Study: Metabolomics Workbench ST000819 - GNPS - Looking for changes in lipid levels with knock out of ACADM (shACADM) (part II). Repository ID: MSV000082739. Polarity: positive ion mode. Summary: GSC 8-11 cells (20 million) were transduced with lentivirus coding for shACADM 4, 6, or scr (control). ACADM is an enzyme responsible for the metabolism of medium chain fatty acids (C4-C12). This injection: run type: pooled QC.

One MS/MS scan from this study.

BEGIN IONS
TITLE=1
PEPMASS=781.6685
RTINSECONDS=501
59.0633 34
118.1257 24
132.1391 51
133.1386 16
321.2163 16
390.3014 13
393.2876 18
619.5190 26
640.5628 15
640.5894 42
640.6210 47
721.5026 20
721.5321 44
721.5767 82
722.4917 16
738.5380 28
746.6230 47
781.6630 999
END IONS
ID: Ion formula probably C46H89N2O7+. This ion alone may not settle the call.
